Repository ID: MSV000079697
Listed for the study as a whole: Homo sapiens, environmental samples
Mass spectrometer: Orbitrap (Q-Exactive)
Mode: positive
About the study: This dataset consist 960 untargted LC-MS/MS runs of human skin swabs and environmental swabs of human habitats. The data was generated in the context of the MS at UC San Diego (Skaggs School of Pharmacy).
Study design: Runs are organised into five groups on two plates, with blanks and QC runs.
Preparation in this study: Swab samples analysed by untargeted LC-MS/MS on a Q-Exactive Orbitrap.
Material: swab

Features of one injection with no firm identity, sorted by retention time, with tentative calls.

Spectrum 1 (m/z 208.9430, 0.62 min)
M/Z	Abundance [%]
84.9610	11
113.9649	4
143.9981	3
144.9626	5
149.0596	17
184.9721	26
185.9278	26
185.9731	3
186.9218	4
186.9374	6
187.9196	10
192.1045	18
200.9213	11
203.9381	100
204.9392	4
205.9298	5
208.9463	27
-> Likely inorganic or metal-containing ion.

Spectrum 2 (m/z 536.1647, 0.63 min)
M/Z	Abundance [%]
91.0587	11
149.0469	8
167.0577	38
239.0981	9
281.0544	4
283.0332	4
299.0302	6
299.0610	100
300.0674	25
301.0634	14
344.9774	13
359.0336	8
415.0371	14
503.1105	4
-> Likely siloxane background ion.

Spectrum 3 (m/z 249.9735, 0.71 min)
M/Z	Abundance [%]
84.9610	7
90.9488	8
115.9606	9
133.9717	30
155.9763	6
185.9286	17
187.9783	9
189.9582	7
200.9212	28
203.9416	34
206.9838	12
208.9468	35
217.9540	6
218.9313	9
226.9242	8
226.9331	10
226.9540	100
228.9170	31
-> Likely inorganic or metal-containing ion.

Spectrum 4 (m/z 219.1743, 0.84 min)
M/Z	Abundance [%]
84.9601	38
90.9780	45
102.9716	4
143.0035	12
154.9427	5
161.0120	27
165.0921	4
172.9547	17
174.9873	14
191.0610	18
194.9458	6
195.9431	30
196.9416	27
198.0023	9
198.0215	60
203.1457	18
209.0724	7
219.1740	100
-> Tentative composition C15H23O+. This spectrum alone may not be enough to confirm it. Much of the strong signal is not assigned to this ion.

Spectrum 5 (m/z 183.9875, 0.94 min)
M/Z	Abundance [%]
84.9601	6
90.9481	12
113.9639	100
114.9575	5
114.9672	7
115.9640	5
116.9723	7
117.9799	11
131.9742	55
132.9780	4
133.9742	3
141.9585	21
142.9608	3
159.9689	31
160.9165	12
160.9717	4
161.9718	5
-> Likely inorganic or metal-containing ion.

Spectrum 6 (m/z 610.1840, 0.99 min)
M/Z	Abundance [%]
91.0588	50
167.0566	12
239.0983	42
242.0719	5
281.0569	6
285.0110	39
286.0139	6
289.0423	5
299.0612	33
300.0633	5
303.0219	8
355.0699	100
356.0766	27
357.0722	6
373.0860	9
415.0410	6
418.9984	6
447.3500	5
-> Likely siloxane background ion.

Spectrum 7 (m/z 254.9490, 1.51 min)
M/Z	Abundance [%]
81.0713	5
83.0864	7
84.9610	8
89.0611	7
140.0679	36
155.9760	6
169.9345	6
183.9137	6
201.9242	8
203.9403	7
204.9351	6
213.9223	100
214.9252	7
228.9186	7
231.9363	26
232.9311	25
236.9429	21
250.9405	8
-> Likely inorganic or metal-containing ion.

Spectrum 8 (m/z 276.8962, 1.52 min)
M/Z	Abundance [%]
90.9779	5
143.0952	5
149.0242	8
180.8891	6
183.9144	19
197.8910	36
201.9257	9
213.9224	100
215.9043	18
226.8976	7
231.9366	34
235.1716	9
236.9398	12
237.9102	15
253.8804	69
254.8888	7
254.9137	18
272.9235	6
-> Likely inorganic or metal-containing ion.

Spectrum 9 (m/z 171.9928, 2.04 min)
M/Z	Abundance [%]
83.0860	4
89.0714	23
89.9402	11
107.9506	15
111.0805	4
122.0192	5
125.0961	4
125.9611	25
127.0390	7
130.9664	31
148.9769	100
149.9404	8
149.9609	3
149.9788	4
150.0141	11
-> Likely inorganic or metal-containing ion.

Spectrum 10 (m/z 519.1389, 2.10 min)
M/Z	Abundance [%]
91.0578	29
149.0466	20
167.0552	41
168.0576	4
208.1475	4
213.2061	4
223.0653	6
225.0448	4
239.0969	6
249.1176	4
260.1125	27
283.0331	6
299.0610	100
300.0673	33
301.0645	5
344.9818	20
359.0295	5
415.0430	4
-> Likely siloxane background ion.

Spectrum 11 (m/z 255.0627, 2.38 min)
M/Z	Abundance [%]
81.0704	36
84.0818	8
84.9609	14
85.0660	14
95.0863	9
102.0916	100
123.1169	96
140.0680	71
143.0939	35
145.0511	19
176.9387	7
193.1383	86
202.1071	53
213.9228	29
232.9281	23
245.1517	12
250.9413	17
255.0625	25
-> Ion formula C10H16KO5+; adduct and structure open. This ion alone may not settle the call. Much of the strong signal is not assigned to this ion.

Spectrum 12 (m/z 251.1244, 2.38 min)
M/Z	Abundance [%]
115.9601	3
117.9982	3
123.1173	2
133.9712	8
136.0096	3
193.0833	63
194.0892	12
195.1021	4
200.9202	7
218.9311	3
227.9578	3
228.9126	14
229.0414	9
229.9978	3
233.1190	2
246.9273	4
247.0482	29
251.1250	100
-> Tentative composition C12H20NaO4+. A better scan would help confirm this.

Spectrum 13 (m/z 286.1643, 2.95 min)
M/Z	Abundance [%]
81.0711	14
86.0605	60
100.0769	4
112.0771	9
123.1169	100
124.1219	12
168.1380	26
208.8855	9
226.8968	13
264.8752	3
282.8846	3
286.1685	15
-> Candidate ion formulas, none certain: C14H24NO5+, score 0.57. If C14H24NO5+: main product ions: 168.1380 C10H18NO+, 123.1169 C9H15+, 86.0605 C4H8NO+. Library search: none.

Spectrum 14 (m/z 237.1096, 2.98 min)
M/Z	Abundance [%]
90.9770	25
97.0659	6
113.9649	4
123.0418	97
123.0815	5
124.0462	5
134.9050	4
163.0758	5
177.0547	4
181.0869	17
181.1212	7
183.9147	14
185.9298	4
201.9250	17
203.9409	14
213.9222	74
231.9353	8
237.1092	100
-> Ion formula C11H18NaO4+; adduct and structure open. May be an in-source fragment.

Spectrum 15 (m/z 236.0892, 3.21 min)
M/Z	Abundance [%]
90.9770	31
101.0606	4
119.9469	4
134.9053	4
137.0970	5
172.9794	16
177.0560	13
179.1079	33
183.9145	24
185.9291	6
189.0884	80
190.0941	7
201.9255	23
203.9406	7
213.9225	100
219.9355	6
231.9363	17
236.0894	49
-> Ion formula C10H15NNaO4+; adduct and structure open. This ion alone may not settle the call. Much of the strong signal is not assigned to this ion.
